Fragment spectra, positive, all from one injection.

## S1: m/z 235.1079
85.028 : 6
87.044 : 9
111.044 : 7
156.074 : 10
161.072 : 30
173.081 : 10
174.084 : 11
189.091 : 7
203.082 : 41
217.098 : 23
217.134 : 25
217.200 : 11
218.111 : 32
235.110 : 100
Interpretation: Likely formula C12H14N2O3 ([M+H]+, ion C12H15N2O3+). RT 153 s.
Fragment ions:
- 85.028 C4H5O2+
- 87.044 C4H7O2+
- 111.044 C6H7O2+
- 161.072 C9H9N2O+ loss of C3H6O2
- 203.082 C11H11N2O2+ loss of CH4O
- 217.098 C12H13N2O2+ loss of H2O
- 235.110 C12H15N2O3+ precursor
Ranked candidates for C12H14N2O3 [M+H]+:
- Diproqualone, Cc1nc2ccccc2c(=O)n1CC(O)CO (39%)
- something else (61%)

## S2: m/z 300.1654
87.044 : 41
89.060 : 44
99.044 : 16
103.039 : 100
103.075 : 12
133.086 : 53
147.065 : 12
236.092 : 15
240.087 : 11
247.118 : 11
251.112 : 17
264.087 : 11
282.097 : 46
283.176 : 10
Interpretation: Best ion formula, uncertain: C11H26NO8+. RT 172 s.
Fragment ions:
- 87.044 C4H7O2+
- 89.060 C4H9O2+
- 99.044 C5H7O2+
- 103.039 C4H7O3+
- 103.075 C5H11O2+
- 133.086 C6H13O3+
- 147.065 C6H11O4+
- 247.118 C11H19O6+ loss of 2 H2O + NH3
- 251.112 C10H19O7+ loss of CH7NO

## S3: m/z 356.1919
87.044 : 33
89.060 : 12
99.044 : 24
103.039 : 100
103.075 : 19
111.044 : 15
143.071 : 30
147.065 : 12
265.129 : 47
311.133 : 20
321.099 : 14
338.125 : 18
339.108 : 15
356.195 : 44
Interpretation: Likely formula C14H26O9 ([M+NH4]+, ion C14H30NO9+). RT 190 s.
Fragment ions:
- 87.044 C4H7O2+
- 89.060 C4H9O2+
- 99.044 C5H7O2+
- 103.039 C4H7O3+
- 103.075 C5H11O2+
- 111.044 C6H7O2+
- 143.071 C7H11O3+
- 147.065 C6H11O4+
- 265.129 C11H21O7+ loss of C3H9NO2
- 311.133 C12H23O9+ loss of C2H7N
- 356.195 C14H30NO9+ precursor
Ranked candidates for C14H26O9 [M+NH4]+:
- CCOC(=O)COCCOCCOCCOCCOCC(=O)O (21%)
- something else (79%)

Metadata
Source given for the study: environmental samples
Mass spectrometer: Q Exactive
Run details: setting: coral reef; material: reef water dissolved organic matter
Data set: Moorea2021 Diel PearlJam Recharge
